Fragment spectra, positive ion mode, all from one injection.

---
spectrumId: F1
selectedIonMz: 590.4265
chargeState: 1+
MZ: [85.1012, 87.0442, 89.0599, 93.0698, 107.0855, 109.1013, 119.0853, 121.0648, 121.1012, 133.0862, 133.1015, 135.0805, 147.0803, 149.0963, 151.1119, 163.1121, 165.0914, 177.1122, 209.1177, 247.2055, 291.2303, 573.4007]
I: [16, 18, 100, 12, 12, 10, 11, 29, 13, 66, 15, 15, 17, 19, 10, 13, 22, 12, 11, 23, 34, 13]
ion: ["C6H13+", "C4H7O2+", null, "C7H9+", "C8H11+", "C8H13+", "C9H11+", "C8H9O+", null, null, null, null, "C10H11O+", "C10H13O+", "C10H15O+", "C11H15O+", "C10H13O2+", null, "C12H17O3+", "C17H27O+", null, "C31H57O9+ (loss of NH3)"]
[M+NH4]+ of C31H56O9; a weak lead is CCCCCCCCCc1ccc(OCCOCCOCCOCCOCCOCCOCCOCCO)cc1 or something close to it. Class: Phenol ethers. (p = 0.52). RT 633 s.
Chance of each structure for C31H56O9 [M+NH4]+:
- CCCCCCCCCc1ccc(OCCOCCOCCOCCOCCOCCOCCOCCO)cc1 30%
- CCCCCCC(C)(C)c1ccc(OCCOCCOCCOCCOCCOCCOCCOCCO)cc1 20%
- not listed 50%

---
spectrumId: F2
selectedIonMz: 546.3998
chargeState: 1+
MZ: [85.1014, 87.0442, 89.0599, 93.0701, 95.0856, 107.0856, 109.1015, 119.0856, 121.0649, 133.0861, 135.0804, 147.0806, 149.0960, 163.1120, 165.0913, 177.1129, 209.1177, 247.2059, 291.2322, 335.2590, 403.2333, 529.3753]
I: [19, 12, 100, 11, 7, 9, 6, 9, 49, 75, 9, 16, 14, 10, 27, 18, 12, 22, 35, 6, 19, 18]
ion: ["C6H13+", "C4H7O2+", null, "C7H9+", "C7H11+", "C8H11+", "C8H13+", "C9H11+", "C8H9O+", null, null, "C10H11O+", "C10H13O+", "C11H15O+", "C10H13O2+", null, "C12H17O3+", "C17H27O+", "C19H31O2+", null, "C20H35O8+", "C29H53O8+ (loss of NH3)"]
[M+NH4]+ of C29H52O8; a weak lead is CCCCCCCCCc1ccc(OCCOCCOCCOCCOCCOCCOCCO)cc1 or something close to it. (p = 0.52). RT 634 s.
Chance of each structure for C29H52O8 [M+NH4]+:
- CCCCCCCCCc1ccc(OCCOCCOCCOCCOCCOCCOCCO)cc1 23%
- CCCCCCC(C)(C)c1ccc(OCCOCCOCCOCCOCCOCCOCCO)cc1 11%
- CCCCCCCCCc1ccccc1OCCOCCOCCOCCOCCOCCOCCO 5%
- CCC(C)CCC(CC)c1ccc(OCCOCCOCCOCCOCCOCCOCCO)cc1 4%
- not listed 57%

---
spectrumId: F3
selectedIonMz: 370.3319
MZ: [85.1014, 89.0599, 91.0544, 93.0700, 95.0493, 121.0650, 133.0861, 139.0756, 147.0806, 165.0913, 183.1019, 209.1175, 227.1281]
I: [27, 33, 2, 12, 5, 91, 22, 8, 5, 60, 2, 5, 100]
ion: ["C6H13+", null, null, "C7H9+", "C6H7O+", "C8H9O+", null, "C8H11O2+", "C10H11O+", "C10H13O2+", null, null, null]
Best ion formula, uncertain: C22H44NO3+. (p = 0.69). RT 634 s.

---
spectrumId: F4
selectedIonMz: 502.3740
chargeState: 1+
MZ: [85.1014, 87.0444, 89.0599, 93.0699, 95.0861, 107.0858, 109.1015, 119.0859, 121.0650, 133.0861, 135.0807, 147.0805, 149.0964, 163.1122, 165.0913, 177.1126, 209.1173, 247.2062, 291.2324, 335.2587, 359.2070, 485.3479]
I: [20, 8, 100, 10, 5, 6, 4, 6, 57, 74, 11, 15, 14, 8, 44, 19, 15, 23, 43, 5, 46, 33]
ion: ["C6H13+", "C4H7O2+", null, "C7H9+", "C7H11+", "C8H11+", "C8H13+", "C9H11+", "C8H9O+", null, null, "C10H11O+", "C10H13O+", "C11H15O+", "C10H13O2+", null, "C12H17O3+", "C17H27O+", null, null, "C18H31O7+", "C27H49O7+ (loss of NH3)"]
[M+NH4]+ of C27H48O7; a weak lead is CCCCCCCCCc1ccc(OCCOCCOCCOCCOCCOCCO)cc1 or something close to it. Class: Benzene and substituted derivatives. (p = 0.51). RT 635 s.
Chance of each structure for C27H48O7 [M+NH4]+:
- CCCCCCC(C)(C)c1ccc(OCCOCCOCCOCCOCCOCCO)cc1 21%
- CCCCCCCCCc1ccc(OCCOCCOCCOCCOCCOCCO)cc1 14%
- not listed 65%

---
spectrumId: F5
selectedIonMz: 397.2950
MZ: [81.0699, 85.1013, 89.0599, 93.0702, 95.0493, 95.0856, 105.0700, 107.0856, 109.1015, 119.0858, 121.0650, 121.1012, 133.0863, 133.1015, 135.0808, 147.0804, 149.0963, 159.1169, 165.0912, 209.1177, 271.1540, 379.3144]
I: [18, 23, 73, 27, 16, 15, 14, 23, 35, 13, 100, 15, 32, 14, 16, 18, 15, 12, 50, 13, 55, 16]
ion: ["C6H9+", "C6H13+", null, "C7H9+", "C6H7O+", "C7H11+", "C8H9+", "C8H11+", "C8H13+", "C9H11+", "C8H9O+", null, null, null, null, "C10H11O+", "C10H13O+", "C12H15+", "C10H13O2+", "C12H17O3+", "C14H23O5+", null]
Likely formula C23H40O5 ([M+H]+, ion C23H41O5+). (p = 0.85). RT 636 s.
Chance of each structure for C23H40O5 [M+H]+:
- nonoxynol 4, CCCCCCCCCc1ccc(OCCOCCOCCOCCO)cc1 22%
- not listed 78%

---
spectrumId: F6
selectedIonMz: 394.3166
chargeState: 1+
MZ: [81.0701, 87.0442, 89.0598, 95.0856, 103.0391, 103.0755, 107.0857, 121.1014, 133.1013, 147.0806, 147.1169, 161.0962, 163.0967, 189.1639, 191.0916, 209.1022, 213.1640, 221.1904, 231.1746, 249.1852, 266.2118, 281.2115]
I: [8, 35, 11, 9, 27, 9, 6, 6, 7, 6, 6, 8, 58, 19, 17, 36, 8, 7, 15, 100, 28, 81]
ion: ["C6H9+", "C4H7O2+", "C4H9O2+", "C7H11+", "C4H7O3+", "C5H11O2+", "C8H11+", null, null, "C10H11O+", "C11H15+", "C11H13O+", "C7H15O4+", "C14H21+", "C8H15O5+", "C8H17O6+", "C16H21+", null, null, null, null, "C17H29O3+"]
Likely formula C20H40O6 ([M+NH4]+, ion C20H44NO6+). A better scan would help confirm this. (p = 0.91). RT 637 s.

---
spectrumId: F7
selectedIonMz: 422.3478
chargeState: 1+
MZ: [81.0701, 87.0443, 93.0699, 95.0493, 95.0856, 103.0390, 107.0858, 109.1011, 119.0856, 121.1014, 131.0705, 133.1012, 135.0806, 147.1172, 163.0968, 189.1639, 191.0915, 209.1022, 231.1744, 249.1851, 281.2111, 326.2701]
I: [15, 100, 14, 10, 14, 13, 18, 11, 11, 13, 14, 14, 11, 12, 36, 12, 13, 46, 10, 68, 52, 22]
Formula candidates: C22H48NO6+, score 0.62. The first would be C22H44O6 as [M+NH4]+. If C22H48NO6+: fragment formulas: 326.2701 C19H36NO3+, 231.1744 C16H23O+, 209.1022 C8H17O6+, 191.0915 C8H15O5+, 189.1639 C14H21+, 163.0968 C7H15O4+, 147.1172 C11H15+, 131.0705 C6H11O3+, 119.0856 C9H11+, 109.1011 C8H13+, 107.0858 C8H11+, 103.0390 C4H7O3+, 95.0856 C7H11+, 95.0493 C6H7O+, 93.0699 C7H9+, 87.0443 C4H7O2+, 81.0701 C6H9+. RT 638 s.

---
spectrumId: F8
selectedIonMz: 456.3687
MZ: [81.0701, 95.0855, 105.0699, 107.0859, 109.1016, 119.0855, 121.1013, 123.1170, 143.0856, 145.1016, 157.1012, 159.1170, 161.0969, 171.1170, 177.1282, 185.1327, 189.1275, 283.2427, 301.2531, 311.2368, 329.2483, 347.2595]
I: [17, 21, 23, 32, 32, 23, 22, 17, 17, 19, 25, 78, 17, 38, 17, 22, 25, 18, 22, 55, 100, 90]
Formula candidates: C26H50NO5+, score 0.27. Low-mass fragments fit 171.1170 C13H15+, 159.1170 C12H15+, 157.1012 C12H13+, 143.0856 C11H11+, 123.1170 C9H15+, 119.0855 C9H11+, 109.1016 C8H13+, 107.0859 C8H11+, 105.0699 C8H9+, 95.0855 C7H11+, 81.0701 C6H9+. RT 639 s.

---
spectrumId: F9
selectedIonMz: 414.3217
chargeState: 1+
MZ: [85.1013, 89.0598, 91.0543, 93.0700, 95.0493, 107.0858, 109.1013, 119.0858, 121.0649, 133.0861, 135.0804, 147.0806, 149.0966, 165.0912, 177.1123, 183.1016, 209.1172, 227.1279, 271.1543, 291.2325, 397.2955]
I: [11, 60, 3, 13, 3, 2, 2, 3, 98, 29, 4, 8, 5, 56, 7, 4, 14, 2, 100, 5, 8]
ion: ["C6H13+", null, null, "C7H9+", null, null, null, null, "C8H9O+", null, null, "C10H11O+", "C10H13O+", "C10H13O2+", null, "C10H15O3+", "C12H17O3+", null, "C14H23O5+", null, "C23H41O5+ (loss of NH3)"]
Likely formula C23H40O5 ([M+NH4]+, ion C23H44NO5+). (p = 1.00). RT 639 s.
Chance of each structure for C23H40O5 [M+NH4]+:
- CCCCCCC(C)(C)c1ccc(OCCOCCOCCOCCO)cc1 30%
- not listed 70%

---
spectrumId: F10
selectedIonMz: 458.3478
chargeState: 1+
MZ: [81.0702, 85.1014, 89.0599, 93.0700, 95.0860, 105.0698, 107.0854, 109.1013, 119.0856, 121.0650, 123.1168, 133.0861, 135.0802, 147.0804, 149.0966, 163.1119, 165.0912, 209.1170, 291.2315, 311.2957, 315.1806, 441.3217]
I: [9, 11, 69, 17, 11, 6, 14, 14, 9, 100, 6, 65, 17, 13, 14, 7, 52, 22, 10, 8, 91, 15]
ion: ["C6H9+", "C6H13+", null, "C7H9+", "C7H11+", "C8H9+", "C8H11+", "C8H13+", "C9H11+", "C8H9O+", "C9H15+", null, null, "C10H11O+", "C10H13O+", "C11H15O+", "C10H13O2+", "C12H17O3+", null, "C20H39O2+", "C16H27O6+", "C25H45O6+ (loss of NH3)"]
[M+NH4]+ of C25H44O6; a weak lead is CCCCCCCCCc1ccc(OCCOCCOCCOCCOCCO)cc1 or something close to it. Class: Benzene and substituted derivatives. (p = 0.51). RT 640 s.
Chance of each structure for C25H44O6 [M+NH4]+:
- CCCCCCC(C)(C)c1ccc(OCCOCCOCCOCCOCCO)cc1 28%
- CCCCCCCCCc1ccc(OCCOCCOCCOCCOCCO)cc1 14%
- not listed 58%

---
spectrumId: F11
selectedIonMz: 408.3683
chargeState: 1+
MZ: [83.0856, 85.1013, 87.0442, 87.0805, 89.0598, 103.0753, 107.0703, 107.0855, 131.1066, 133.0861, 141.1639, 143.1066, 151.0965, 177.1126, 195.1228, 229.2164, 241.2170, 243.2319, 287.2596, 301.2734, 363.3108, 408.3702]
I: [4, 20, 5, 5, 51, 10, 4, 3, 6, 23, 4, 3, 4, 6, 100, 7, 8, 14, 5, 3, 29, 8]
ion: ["C6H11+", "C6H13+", "C4H7O2+", "C5H11O+", null, "C5H11O2+", "C4H11O3+", null, "C7H15O2+", null, null, null, "C6H15O4+", null, "C8H19O5+", null, null, null, null, null, "C20H43O5+ (loss of C2H7N)", "C22H50NO5+ (precursor)"]
Likely formula C22H46O5 ([M+NH4]+, ion C22H50NO5+). (p = 0.80). RT 643 s.
Chance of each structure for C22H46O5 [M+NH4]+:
- 2-[2-[2-(2-tetradecoxyethoxy)ethoxy]ethoxy]ethanol, CCCCCCCCCCCCCCOCCOCCOCCOCCO 47%
- not listed 53%

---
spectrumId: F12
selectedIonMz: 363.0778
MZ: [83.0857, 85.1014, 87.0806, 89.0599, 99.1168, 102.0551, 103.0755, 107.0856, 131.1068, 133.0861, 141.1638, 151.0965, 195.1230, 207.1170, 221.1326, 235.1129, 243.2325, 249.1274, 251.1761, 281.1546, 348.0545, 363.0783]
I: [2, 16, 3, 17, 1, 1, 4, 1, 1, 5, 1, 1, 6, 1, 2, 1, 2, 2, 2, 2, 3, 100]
Formula candidates: C10H19O14+, score 0.76; C13H20N2O6PS+, score 0.09. The first would be C10H18O14 as [M+H]+. If C10H19O14+: assigned ions: 151.0965 C6H15O4+, 103.0755 C5H11O2+, 89.0599 C4H9O2+, 87.0806 C5H11O+, 85.1014 C6H13+, 83.0857 C6H11+. RT 643 s.

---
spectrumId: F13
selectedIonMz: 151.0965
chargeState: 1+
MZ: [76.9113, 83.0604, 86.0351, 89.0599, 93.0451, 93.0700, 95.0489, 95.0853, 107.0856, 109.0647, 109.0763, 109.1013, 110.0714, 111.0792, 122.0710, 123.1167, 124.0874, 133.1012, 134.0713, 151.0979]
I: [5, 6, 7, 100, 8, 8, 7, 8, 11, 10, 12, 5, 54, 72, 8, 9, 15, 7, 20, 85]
Low-mass fragments fit 134.0713 C7H8N3+, 124.0874 C6H10N3+, 122.0710 C6H8N3+, 110.0714 C5H8N3+, 109.0763 C6H9N2+, 93.0451 C5H5N2+, 89.0599 C4H9O2+, 83.0604 C4H7N2+. RT 644 s.

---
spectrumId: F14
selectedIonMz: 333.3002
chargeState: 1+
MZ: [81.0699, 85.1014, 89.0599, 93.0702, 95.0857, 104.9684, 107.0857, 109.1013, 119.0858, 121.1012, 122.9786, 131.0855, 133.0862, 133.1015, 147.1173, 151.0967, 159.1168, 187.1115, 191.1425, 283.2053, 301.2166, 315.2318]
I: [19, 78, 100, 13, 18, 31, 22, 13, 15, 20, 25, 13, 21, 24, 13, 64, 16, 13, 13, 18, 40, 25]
ion: ["C6H9+", "C6H13+", null, "C7H9+", "C7H11+", null, "C8H11+", "C8H13+", "C9H11+", null, null, null, null, null, "C11H15+", "C6H15O4+", null, null, null, null, null, null]
[M+H]+ of C19H40O4; a weak lead is 2-[2-(2-tridecoxyethoxy)ethoxy]ethanol, CCCCCCCCCCCCCOCCOCCOCCO or something close to it. Class: Organooxygen compounds. (p = 0.51). RT 646 s.
Chance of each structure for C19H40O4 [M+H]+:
- 2-[2-(2-tridecoxyethoxy)ethoxy]ethanol, CCCCCCCCCCCCCOCCOCCOCCO 27%
- not listed 73%

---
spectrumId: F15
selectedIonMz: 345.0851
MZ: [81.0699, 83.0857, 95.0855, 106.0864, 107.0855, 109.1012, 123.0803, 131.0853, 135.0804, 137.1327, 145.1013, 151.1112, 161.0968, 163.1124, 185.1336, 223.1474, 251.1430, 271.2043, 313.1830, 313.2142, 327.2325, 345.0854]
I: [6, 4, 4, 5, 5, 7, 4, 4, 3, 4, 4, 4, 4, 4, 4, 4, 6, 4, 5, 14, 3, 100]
Low-mass fragments fit 163.1124 C11H15O+, 137.1327 C10H17+, 131.0853 C10H11+, 123.0803 C8H11O+, 109.1012 C8H13+, 107.0855 C8H11+, 106.0864 C4H12NO2+, 95.0855 C7H11+, 83.0857 C6H11+, 81.0699 C6H9+. RT 647 s.

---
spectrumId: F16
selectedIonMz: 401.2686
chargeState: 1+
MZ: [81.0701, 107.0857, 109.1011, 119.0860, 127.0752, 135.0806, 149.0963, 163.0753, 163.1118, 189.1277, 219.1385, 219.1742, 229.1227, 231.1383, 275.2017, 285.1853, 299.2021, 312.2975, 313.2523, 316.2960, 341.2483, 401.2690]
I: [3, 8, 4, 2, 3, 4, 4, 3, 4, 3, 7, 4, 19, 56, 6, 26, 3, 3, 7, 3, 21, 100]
ion: ["C6H9+", "C8H11+", "C8H13+", "C9H11+", "C7H11O2+", null, "C10H13O+", "C10H11O2+", "C11H15O+", "C13H17O+", "C14H19O2+", "C15H23O+", "C15H17O2+", "C15H19O2+", "C18H27O2+", "C19H25O2+", null, null, "C22H33O+ (loss of C3H4O3)", null, "C23H33O2+ (loss of C2H4O2)", "C25H37O4+ (precursor)"]
Likely formula C25H36O4 ([M+H]+, ion C25H37O4+). (p = 0.77). RT 648 s.

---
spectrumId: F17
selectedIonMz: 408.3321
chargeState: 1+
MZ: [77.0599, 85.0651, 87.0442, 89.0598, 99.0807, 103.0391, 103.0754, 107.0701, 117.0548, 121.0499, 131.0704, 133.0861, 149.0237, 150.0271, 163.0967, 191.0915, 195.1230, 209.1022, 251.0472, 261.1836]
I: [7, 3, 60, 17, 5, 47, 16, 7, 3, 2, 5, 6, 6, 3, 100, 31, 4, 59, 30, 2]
ion: ["C3H9O2+", null, "C4H7O2+", null, "C6H11O+", "C4H7O3+", "C5H11O2+", "C4H11O3+", null, null, "C6H11O3+", null, null, null, "C7H15O4+", "C8H15O5+", null, "C8H17O6+", null, null]
Likely formula C21H42O6 ([M+NH4]+, ion C21H46NO6+). (p = 0.90). RT 650 s.
Chance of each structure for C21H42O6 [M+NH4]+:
- 2-[2-[2-(2-tridecoxyethoxy)ethoxy]ethoxy]acetic acid, CCCCCCCCCCCCCOCCOCCOCCOCC(=O)O 30%
- not listed 70%

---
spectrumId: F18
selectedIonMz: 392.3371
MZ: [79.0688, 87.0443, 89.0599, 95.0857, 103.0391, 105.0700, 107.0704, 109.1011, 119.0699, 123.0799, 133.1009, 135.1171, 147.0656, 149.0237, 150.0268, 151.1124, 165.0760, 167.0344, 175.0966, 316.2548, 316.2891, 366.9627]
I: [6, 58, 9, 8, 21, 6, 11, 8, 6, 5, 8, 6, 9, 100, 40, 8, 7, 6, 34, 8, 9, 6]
Low-mass fragments fit 165.0760 C6H13O5+, 147.0656 C6H11O4+, 135.1171 C10H15+, 109.1011 C8H13+, 107.0704 C4H11O3+, 105.0700 C8H9+, 103.0391 C4H7O3+, 95.0857 C7H11+, 89.0599 C4H9O2+, 87.0443 C4H7O2+. RT 650 s.

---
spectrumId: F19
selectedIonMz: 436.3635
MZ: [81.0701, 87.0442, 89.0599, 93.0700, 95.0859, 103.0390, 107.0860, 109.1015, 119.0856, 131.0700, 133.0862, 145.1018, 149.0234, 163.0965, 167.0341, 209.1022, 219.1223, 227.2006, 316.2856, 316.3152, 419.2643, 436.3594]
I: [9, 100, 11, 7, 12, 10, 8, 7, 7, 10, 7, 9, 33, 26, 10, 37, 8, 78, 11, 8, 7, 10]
ion: ["C6H9+", "C4H7O2+", null, "C7H9+", "C7H11+", "C4H7O3+", "C8H11+", "C8H13+", "C9H11+", "C6H11O3+", null, null, null, "C7H15O4+", null, "C8H17O6+", "C10H19O5+", "C14H27O2+", "C18H38NO3+", null, null, "C23H50NO6+ (precursor)"]
Best ion formula, uncertain: C23H50NO6+. This spectrum alone may not be enough to confirm it. (p = 0.64). RT 651 s.

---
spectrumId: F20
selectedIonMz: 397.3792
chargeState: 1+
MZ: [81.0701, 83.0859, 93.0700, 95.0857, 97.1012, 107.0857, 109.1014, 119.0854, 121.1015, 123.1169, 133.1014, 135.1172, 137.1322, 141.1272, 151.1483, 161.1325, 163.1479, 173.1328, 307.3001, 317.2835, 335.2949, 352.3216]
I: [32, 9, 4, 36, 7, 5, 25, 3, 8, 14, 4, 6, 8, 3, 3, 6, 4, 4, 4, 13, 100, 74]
Formula candidates: C24H49N2O2+, score 0.33. Losses from the precursor: C2H7N to 352.3216. Low-mass fragments fit 161.1325 C12H17+, 137.1322 C10H17+, 135.1172 C10H15+, 123.1169 C9H15+, 109.1014 C8H13+, 97.1012 C7H13+, 95.0857 C7H11+, 83.0859 C6H11+, 81.0701 C6H9+. RT 653 s.

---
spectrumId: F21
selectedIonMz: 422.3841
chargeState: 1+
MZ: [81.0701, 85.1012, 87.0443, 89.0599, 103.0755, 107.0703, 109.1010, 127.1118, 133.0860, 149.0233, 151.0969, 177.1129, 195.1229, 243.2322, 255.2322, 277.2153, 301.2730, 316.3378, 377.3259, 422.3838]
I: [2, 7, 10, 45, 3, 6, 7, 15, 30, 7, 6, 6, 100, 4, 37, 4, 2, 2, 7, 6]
ion: [null, "C6H13+", "C4H7O2+", null, null, "C4H11O3+", "C8H13+", "C8H15O+", null, null, "C6H15O4+", null, "C8H19O5+", null, null, null, null, null, "C21H45O5+ (loss of C2H7N)", "C23H52NO5+ (precursor)"]
[M+NH4]+ of C23H48O5; a weak lead is 2-[2-[2-(2-pentadecoxyethoxy)ethoxy]ethoxy]ethanol, CCCCCCCCCCCCCCCOCCOCCOCCOCCO or something close to it. (p = 0.53). RT 655 s.
Chance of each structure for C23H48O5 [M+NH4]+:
- 2-[2-[2-(2-pentadecoxyethoxy)ethoxy]ethoxy]ethanol, CCCCCCCCCCCCCCCOCCOCCOCCOCCO 53%
- CC(C)CCCC(C)CCCC(C)CCOCCOCCOCCOCCO 5%
- not listed 42%

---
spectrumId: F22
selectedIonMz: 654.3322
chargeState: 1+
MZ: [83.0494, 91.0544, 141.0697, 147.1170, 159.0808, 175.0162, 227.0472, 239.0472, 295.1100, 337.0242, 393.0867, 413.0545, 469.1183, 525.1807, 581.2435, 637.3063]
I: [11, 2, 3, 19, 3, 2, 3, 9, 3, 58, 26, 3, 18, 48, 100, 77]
ion: ["C5H7O+", null, null, "C11H15+", null, null, null, "C11H12O4P+", null, "C11H15O8P2+", "C15H23O8P2+", null, "C21H27O8P2+", "C25H35O8P2+", "C29H43O8P2+ (loss of C4H11N)", "C33H51O8P2+ (loss of NH3)"]
[M+NH4]+ of C33H50O8P2; best candidate, uncertain: CC(C)(C)c1ccc(OP2(=O)OCC3(CO2)COP(=O)(Oc2ccc(C(C)(C)C)cc2C(C)(C)C)OC3)c(C(C)(C)C)c1. Class: Organic phosphoric acids and derivatives. (p = 0.66). RT 656 s.
Chance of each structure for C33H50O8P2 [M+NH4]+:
- CC(C)(C)c1ccc(OP2(=O)OCC3(CO2)COP(=O)(Oc2ccc(C(C)(C)C)cc2C(C)(C)C)OC3)c(C(C)(C)C)c1 66%
- not listed 34%

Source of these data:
Source given for the study: Ocean Environmental Samples
Mass spectrometer: Q Exactive
This injection: method: Q Exactive
Dataset: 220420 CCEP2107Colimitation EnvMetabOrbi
Keywords: Ocean
